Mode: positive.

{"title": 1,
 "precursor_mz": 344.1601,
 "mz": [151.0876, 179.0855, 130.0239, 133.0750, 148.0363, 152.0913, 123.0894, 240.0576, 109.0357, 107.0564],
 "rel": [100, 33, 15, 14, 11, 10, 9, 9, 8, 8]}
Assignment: Ranked ion formulas (unconfirmed): C16H21F3N3O2+ (score 0.80, explains 57%). Top candidate: [M+H]+ of C16H20F3N3O2. Assuming C16H21F3N3O2+: main product ions: 240.0576 C10H8F2N3O2+, 179.0855 C14H11+, 151.0876 C5H12FN2O2+, 148.0363 C6H5F3N+, 133.0750 C8H9N2+. RT = 3.1 min

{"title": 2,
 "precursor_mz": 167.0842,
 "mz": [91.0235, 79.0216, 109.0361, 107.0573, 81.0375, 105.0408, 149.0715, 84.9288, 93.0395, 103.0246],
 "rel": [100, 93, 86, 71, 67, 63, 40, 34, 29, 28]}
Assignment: No confident match or formula. RT = 3.2 min

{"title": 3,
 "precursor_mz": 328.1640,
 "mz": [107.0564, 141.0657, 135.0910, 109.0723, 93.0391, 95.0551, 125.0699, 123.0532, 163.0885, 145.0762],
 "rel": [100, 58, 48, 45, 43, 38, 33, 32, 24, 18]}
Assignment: Small ions: 145.0762 C9H9N2+, 141.0657 C6H9N2O2+. RT = 3.1 min

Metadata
Species: Chroogomphus tometosus
Acquired on: impact HD
Extract: methanol
Setting: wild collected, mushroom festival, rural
Material: mushroom fruiting body tissue
Title: Mount Pisgah Mushrooms 2019 Samples
Tags: Mushrooms, Mount Pisgah
